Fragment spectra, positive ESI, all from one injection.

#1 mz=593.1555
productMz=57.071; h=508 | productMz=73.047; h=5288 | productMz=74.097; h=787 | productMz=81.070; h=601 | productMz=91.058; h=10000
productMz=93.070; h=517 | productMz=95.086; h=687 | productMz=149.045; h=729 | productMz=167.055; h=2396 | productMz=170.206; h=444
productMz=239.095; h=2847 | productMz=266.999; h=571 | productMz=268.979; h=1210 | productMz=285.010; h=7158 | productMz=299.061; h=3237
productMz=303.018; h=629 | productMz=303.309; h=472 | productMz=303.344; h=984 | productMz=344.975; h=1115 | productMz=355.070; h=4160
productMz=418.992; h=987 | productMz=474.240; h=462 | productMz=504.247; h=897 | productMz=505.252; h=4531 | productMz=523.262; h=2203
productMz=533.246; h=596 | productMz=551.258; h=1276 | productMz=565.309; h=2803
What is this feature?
Likely siloxane background ion. Confidence 0.95. Retention 14.8 min.

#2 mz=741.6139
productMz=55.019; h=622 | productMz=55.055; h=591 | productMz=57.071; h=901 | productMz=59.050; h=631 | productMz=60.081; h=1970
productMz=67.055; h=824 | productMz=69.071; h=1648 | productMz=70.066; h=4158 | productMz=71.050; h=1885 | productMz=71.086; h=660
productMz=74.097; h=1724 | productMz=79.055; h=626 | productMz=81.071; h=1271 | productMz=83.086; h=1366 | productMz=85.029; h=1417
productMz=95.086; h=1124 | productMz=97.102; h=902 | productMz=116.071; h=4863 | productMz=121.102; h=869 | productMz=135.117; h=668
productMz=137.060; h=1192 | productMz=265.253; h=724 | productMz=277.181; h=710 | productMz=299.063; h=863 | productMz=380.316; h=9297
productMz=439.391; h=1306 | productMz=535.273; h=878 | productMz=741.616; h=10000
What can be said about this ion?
Small ions: 116.071 C5H10NO2+, 85.029 C4H5O2+, 83.086 C6H11+, 74.097 C4H12N+, 70.066 C4H8N+. Often a marker: 85.029 (the acylcarnitine marker), 70.066 (proline immonium); isomers are possible. Formula: undetermined. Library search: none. Retention 14.8 min.

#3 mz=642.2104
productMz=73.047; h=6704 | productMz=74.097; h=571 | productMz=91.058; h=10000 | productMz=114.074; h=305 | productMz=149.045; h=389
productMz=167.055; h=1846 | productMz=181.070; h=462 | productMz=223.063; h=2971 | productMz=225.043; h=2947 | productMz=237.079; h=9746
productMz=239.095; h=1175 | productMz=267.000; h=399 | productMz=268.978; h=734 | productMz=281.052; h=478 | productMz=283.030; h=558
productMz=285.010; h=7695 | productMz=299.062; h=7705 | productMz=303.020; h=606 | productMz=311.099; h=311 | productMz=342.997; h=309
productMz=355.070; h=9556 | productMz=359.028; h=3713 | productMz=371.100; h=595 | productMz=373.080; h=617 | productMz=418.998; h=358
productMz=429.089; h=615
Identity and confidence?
Likely siloxane background ion. Confidence 0.95. Retention 14.8 min.

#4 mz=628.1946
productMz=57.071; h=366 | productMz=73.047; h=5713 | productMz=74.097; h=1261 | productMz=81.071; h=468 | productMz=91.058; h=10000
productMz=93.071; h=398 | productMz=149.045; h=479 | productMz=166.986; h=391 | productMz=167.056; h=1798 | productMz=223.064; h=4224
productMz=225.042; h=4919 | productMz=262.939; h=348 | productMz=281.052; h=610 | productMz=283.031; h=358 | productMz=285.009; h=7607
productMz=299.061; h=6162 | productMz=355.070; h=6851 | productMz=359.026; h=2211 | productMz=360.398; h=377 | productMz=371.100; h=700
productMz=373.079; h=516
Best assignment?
Likely siloxane background ion. Confidence 0.95. Retention 14.8 min.

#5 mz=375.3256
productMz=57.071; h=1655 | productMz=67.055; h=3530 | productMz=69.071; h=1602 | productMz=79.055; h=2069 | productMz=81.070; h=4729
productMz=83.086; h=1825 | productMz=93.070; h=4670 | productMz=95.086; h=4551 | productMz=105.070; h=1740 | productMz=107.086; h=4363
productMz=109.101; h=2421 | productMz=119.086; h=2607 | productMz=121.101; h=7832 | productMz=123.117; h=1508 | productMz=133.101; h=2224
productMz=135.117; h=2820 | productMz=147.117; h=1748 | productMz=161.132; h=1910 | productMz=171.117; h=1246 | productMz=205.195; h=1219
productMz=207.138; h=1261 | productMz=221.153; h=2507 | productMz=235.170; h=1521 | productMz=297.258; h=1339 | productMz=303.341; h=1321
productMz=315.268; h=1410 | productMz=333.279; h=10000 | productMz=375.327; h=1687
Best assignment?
Losses from the precursor: C3H6 to 333.279. Ion formula C25H43O2+; adduct and structure open. Confidence 1.00. Retention 14.8 min.

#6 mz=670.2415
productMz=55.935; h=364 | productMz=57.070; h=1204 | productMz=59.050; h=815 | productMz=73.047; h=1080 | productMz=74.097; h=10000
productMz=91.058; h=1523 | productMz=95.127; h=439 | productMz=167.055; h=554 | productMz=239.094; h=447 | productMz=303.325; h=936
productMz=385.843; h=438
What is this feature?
Small ions: 74.097 C4H12N+, 57.070 C4H9+. Formula: undetermined. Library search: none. Retention 14.8 min.

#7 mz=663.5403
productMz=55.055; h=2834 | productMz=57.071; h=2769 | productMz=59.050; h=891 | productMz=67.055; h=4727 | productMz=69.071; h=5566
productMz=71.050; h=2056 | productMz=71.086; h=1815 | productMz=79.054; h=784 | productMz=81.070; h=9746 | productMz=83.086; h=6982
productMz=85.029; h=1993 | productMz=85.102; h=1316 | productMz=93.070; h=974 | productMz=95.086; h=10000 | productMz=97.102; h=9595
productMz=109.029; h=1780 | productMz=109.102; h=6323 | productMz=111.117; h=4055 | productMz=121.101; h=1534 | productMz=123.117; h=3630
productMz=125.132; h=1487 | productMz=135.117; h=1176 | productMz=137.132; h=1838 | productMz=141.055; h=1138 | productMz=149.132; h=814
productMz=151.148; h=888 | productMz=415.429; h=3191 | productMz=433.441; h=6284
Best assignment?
Ion formula probably C37H75O9+. Confidence 0.67. Retention 14.9 min.

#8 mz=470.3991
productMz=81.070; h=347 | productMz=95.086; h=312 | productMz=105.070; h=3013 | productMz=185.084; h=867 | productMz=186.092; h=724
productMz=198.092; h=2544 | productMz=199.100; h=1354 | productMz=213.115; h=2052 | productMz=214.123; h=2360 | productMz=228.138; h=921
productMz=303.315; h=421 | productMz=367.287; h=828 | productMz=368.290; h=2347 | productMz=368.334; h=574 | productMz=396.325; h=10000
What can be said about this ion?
Ion formula C31H52NO2+; adduct and structure open. This ion alone may not settle the call. Retention 14.9 min.

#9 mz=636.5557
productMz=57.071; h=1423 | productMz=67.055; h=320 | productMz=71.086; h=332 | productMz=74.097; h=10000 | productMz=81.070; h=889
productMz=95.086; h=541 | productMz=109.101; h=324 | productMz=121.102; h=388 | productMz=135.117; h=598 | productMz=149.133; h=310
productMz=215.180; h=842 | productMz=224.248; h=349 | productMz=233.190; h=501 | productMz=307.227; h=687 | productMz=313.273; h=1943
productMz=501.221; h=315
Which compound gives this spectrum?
Ion formula probably C39H74NO5+. Confidence 0.78. Retention 14.9 min.

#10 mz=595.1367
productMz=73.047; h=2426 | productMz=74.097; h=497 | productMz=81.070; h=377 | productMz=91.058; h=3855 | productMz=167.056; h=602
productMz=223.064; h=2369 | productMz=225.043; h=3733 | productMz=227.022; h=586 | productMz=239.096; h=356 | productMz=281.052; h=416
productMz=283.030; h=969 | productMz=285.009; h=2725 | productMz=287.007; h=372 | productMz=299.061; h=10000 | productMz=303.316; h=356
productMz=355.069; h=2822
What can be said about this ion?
Likely siloxane background ion. Confidence 0.95. Retention 15.0 min.

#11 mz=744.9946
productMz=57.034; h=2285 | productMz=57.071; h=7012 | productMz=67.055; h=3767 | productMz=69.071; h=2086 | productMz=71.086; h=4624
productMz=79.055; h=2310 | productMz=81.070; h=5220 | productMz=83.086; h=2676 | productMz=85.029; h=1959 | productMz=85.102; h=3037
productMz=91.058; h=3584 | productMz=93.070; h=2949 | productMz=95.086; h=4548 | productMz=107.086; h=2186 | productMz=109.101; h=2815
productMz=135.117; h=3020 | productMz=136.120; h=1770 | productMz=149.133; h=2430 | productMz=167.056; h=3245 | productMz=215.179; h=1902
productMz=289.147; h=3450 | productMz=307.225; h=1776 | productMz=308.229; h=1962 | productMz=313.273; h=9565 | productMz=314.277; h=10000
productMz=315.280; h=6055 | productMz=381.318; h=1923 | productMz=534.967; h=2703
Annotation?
Small ions: 95.086 C7H11+, 85.102 C6H13+, 81.070 C6H9+, 71.086 C5H11+, 67.055 C5H7+. Formula: undetermined. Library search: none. Retention 15.0 min.

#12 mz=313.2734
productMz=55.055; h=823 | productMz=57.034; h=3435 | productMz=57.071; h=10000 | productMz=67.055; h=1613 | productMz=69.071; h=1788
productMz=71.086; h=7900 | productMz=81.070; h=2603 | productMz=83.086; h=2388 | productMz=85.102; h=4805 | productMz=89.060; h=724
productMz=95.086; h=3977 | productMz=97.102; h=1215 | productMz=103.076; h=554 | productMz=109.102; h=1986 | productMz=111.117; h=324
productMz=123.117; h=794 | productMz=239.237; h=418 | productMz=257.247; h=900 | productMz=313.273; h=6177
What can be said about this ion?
A weak lead: MG 16:0, C19H38O4, [M+H-H2O]+. Confidence 0.62. Retention 15.0 min.

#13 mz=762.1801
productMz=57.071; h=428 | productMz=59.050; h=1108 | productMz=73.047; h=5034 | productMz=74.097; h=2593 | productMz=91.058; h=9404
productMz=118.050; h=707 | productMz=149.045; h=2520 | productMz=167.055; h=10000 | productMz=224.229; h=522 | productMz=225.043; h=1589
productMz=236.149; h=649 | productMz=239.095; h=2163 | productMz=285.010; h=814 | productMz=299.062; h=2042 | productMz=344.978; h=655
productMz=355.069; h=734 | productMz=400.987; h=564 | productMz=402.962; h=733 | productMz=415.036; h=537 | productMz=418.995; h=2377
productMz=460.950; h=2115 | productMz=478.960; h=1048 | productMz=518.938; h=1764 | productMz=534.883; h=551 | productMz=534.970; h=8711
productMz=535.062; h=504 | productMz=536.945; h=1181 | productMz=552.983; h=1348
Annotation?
Small ions: 149.045 C5H9O5+, 118.050 C4H8NO3+, 74.097 C4H12N+. Formula: undetermined. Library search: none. Retention 15.0 min.

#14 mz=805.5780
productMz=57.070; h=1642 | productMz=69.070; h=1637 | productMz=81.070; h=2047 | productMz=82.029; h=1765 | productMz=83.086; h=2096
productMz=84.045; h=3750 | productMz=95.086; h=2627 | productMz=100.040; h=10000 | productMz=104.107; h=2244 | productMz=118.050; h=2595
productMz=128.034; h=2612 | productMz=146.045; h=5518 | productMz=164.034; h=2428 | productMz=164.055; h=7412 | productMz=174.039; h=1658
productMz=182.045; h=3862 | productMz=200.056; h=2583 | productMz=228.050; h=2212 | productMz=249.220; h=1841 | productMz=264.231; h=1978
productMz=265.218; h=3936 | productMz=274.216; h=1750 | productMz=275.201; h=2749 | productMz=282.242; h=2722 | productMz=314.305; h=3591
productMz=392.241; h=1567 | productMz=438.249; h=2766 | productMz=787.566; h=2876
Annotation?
Small ions: 146.045 C5H8NO4+, 118.050 C4H8NO3+, 100.040 C4H6NO2+, 95.086 C7H11+, 84.045 C4H6NO+. Often a marker: 84.045 (glutamate or glutamine fragment); isomers are possible. Formula: undetermined. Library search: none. Retention 15.1 min.

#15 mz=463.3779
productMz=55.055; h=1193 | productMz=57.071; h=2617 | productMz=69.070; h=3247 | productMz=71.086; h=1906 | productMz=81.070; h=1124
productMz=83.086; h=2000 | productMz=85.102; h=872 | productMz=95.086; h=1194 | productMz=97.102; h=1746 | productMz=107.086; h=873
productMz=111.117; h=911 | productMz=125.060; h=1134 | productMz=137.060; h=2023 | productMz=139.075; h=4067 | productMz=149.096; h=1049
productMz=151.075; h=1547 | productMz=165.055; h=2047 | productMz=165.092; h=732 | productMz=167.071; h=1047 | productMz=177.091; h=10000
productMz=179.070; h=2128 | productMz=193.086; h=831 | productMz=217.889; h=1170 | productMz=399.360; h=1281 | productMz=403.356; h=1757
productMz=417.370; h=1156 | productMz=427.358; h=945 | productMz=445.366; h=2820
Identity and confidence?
Peaks explained: 179.070 C10H11O3+, 177.091 C11H13O2+, 165.055 C9H9O3+, 139.075 C8H11O2+, 69.070 C5H9+, 57.071 C4H9+. C29H51O4+; most likely C29H50O4 as [M+H]+. No structure assigned. Confidence 0.87. Retention 15.1 min.
Ranked candidates for C29H50O4 [M+H]+: CC1=C(C)C(=O)C2(CCC(C)(O)CCCC(C)CCCC(C)CCCC(C)C)OC2(C)C1=O: 0.12; Alpha-Tocospiro A, CC(=O)C1(O)C(C)=C(C)C(=O)C12CCC(C)(CCCC(C)CCCC(C)CCCC(C)C)O2: 0.08; CC1=C(CCC(C)(O)CCCC(C)CCCC(C)CCCC(C)C)C(=O)C2(C)OC2(C)C1=O: 0.08; CC(=O)C12OC(C)(CCCC(C)CCCC(C)CCCC(C)C)CCC1(O)C(=O)C(C)=C2C: 0.06; CC1=C(C)C(=O)C2(CCC(C)(CCCC(C)CCCC(C)CCCC(C)C)O2)C(C)(O)C1=O: 0.04; none of these: 0.62

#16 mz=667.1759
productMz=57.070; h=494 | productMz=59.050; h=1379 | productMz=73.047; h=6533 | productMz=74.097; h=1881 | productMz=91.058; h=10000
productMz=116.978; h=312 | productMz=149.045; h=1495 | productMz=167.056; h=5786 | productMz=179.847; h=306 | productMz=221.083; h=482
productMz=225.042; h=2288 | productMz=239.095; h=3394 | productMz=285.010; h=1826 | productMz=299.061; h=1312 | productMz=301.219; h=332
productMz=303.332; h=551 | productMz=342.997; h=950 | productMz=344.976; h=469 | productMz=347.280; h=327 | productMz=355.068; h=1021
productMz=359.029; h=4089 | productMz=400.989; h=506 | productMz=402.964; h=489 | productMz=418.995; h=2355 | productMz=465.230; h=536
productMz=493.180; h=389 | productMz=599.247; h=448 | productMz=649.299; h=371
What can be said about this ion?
Likely siloxane background ion. Confidence 0.95. Retention 15.2 min.

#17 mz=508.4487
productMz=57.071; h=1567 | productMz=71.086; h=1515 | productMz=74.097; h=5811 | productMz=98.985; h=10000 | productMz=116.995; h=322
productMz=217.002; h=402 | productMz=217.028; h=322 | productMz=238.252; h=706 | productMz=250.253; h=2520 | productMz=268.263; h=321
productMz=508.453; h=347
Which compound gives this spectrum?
Small ions: 74.097 C4H12N+, 71.086 C5H11+. Candidate ion formulas, none certain: C28H63NO4P+ (score 0.77, explains 57%). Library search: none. Retention 15.2 min.

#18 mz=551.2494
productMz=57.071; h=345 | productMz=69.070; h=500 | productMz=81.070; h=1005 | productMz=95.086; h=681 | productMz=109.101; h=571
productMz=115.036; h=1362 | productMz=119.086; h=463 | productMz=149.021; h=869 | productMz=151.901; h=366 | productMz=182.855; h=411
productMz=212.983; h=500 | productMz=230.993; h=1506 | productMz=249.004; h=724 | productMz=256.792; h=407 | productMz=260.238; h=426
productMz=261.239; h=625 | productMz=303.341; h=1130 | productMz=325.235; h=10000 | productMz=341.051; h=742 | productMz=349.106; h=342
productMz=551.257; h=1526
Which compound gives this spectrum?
Fragments: 325.235 C17H34NaO4+, 115.036 C3H8NaO3+, 95.086 C7H11+, 81.070 C6H9+. Probably SQMG 14:0, C23H44O11S, as [M+Na]+. Confidence 0.76. Retention 15.2 min.

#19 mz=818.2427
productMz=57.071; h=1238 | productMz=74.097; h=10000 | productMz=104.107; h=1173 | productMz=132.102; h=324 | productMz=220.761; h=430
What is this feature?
Small ions: 104.107 C5H14NO+, 74.097 C4H12N+. Formula: undetermined. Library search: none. Retention 15.2 min.

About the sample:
Species: Rivularia sp.
Acquired on: Q Exactive HF
Material: cyanobacterial biofilm crude extract
Project: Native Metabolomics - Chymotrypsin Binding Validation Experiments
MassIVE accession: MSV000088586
